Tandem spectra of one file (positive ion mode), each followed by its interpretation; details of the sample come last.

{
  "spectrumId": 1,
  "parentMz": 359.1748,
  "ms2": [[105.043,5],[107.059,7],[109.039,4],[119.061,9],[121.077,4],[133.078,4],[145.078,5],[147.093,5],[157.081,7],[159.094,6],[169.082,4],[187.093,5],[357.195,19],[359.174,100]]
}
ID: Small ions: 119.061 C7H7N2+, 109.039 C5H5N2O+. No confident formula. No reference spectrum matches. Retention 2.9 min.

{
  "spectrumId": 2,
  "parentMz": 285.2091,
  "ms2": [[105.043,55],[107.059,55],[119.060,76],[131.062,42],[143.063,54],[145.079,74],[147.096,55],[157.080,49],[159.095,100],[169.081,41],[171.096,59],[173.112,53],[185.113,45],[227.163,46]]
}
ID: No confident formula. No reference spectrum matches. Retention 3.0 min.

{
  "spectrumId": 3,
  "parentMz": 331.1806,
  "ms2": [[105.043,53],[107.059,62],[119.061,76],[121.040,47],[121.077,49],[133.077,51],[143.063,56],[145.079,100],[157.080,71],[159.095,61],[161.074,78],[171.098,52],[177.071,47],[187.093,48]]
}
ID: Small ions: 119.061 C7H7N2+. No confident formula. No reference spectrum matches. Retention 3.0 min.

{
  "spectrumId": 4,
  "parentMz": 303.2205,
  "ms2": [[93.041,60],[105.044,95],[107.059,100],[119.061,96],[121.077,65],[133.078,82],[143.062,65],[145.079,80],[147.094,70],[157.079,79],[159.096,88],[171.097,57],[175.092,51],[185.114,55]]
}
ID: No confident formula. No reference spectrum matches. Retention 3.1 min.

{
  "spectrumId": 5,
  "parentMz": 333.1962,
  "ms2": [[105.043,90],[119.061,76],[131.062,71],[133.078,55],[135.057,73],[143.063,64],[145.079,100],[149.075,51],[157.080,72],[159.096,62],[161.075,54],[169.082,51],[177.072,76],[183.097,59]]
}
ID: Small ions: 119.061 C7H7N2+. No confident formula. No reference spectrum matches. Retention 3.1 min.

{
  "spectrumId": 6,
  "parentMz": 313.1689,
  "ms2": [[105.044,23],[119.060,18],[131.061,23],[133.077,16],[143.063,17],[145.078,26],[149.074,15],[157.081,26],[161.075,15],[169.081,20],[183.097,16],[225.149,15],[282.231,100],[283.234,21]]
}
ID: Small ions: 119.060 C7H7N2+. No confident formula. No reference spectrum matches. Retention 3.1 min.

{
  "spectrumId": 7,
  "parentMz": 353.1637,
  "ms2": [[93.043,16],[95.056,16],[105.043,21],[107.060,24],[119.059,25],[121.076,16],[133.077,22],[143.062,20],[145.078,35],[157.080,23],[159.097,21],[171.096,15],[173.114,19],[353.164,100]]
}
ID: Small ions: 107.060 C6H7N2+. No confident formula. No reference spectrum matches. Retention 3.1 min.

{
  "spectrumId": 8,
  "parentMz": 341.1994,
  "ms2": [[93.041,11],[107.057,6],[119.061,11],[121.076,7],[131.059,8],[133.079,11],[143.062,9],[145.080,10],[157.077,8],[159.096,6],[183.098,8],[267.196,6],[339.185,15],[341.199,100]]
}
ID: Small ions: 119.061 C7H7N2+. No confident formula. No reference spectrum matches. Retention 3.1 min.

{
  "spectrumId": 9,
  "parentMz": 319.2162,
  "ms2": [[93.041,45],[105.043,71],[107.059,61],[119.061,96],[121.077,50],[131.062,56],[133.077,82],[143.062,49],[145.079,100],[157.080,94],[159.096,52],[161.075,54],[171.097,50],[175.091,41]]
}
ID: Small ions: 119.061 C7H7N2+. No confident formula. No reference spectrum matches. Retention 3.1 min.

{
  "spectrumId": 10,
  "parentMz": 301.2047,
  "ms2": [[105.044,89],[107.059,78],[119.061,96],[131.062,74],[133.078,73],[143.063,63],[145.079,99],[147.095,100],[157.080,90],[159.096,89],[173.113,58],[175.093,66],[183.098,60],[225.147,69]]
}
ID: No confident formula. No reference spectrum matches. Retention 3.2 min.

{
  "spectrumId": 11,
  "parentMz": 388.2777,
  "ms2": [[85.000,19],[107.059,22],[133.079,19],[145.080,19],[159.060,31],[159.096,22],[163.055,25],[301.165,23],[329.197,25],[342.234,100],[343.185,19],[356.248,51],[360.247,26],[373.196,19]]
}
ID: Neutral losses: C2H4 to 360.247. No confident formula. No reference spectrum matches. Retention 3.3 min.

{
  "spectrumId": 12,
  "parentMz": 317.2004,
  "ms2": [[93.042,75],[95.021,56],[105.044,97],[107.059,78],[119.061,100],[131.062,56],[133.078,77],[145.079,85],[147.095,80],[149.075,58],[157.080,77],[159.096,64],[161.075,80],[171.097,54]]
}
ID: Small ions: 119.061 C7H7N2+. No confident formula. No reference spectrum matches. Retention 3.3 min.

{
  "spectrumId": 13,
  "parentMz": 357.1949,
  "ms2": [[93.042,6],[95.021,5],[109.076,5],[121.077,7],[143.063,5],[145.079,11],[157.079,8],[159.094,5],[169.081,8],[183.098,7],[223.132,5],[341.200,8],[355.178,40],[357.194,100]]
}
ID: Small ions: 109.076 C6H9N2+. No confident formula. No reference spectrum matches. Retention 3.4 min.

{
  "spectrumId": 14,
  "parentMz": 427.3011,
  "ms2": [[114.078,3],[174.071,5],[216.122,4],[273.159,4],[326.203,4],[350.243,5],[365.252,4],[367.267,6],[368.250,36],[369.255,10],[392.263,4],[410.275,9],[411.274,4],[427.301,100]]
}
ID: Neutral losses: NH3 to 410.275, H2O + NH3 to 392.263. No confident formula. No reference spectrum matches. Retention 3.4 min.

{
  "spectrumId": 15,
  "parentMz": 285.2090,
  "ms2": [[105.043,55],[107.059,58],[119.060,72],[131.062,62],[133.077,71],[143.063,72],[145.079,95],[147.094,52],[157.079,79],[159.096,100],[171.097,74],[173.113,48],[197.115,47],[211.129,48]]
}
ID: Small ions: 119.060 C7H7N2+. No confident formula. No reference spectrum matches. Retention 3.4 min.

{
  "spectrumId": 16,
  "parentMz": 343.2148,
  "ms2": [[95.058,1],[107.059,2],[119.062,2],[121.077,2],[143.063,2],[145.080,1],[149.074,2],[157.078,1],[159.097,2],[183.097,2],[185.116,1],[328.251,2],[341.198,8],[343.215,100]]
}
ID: Tentative formulas, best first: C17H32N2O3P+ 0.16. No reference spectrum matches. Retention 3.5 min.

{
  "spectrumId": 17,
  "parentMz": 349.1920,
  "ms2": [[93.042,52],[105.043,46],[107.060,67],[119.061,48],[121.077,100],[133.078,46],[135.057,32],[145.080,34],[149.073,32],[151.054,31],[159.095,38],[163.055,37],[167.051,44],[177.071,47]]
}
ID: Small ions: 119.061 C7H7N2+, 107.060 C6H7N2+. No confident formula. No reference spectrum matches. Retention 3.5 min.

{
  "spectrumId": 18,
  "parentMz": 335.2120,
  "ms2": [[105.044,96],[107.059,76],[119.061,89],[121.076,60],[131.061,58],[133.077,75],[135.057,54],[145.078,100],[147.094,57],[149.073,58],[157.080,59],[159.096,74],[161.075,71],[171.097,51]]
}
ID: Small ions: 119.061 C7H7N2+. No confident formula. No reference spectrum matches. Retention 3.5 min.

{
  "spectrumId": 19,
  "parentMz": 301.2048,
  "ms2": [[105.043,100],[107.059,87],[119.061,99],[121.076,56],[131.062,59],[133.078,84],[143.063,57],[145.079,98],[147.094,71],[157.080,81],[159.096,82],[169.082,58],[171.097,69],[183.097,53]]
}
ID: No confident formula. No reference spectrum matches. Retention 3.5 min.

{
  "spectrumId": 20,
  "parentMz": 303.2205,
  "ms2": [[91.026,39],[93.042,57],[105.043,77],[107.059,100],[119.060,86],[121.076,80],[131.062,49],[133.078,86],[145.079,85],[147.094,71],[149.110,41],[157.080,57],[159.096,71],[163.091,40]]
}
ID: No confident formula. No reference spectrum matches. Retention 3.6 min.

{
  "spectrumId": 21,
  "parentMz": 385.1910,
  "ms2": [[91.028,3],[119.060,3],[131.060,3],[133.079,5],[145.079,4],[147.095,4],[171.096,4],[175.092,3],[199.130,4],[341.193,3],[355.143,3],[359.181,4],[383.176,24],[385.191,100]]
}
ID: No confident formula. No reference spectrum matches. Retention 3.6 min.

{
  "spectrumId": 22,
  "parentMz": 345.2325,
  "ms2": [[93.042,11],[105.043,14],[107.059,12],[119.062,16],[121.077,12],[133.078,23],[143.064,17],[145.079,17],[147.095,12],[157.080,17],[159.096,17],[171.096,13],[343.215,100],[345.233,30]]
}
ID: No confident formula. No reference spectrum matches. Retention 3.6 min.

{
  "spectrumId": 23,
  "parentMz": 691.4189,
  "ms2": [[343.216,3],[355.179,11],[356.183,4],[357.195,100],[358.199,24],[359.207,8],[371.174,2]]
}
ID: Tentative formulas, best first: C37H59N2O10+ 0.08. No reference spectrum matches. Retention 3.7 min.

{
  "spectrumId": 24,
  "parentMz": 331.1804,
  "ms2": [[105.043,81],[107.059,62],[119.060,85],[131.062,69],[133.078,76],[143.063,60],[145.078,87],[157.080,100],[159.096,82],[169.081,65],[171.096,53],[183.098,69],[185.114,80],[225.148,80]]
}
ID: Small ions: 119.060 C7H7N2+. No confident formula. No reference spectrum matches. Retention 3.7 min.

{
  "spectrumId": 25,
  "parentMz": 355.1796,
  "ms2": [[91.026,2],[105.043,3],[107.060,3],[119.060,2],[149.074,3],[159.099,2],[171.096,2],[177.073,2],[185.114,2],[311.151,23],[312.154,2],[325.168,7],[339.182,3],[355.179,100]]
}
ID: Neutral losses: CH2O to 325.168. Small ions: 119.060 C7H7N2+, 107.060 C6H7N2+. No confident formula. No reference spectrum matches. Retention 3.7 min.

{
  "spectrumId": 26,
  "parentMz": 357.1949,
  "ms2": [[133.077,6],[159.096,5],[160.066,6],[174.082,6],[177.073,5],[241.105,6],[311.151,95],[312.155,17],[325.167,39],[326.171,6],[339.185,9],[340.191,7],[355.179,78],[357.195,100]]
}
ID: Tentative formulas, best first: C17H30N2O4P+ 0.48. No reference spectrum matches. Retention 3.7 min.

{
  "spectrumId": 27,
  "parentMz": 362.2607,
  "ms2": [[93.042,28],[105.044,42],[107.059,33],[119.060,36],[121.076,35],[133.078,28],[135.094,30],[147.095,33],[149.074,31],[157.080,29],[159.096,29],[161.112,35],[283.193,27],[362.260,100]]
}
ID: Small ions: 119.060 C7H7N2+. No confident formula. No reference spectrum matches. Retention 3.7 min.

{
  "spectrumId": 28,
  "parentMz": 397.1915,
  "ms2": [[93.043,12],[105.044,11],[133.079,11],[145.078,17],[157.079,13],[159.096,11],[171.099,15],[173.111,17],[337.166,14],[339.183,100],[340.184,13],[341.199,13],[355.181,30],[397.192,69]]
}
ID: Neutral losses: C2H2O to 355.181. Small ions: 105.044 C6H5N2+. No confident formula. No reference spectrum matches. Retention 3.8 min.

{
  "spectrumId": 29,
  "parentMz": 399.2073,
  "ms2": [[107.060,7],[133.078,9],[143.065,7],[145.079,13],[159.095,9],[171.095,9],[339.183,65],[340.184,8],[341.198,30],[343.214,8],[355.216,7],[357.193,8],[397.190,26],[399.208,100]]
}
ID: Neutral losses: CO2 to 355.216. Small ions: 107.060 C6H7N2+. No confident formula. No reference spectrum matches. Retention 3.8 min.

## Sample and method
Species: Sarcophyton glaucum
Instrument: maXis
Run details: latitude and longitude as deposited: 7.21 N, 134.38 E; method: C18 reverse phase, ESI positive, maXis; extract: dichloromethane-methanol (1:1); setting: Neco Channel; material: soft coral crude extract; strain: S. glaucum clade D
Data set: Sarcophyton coral samples from Palau
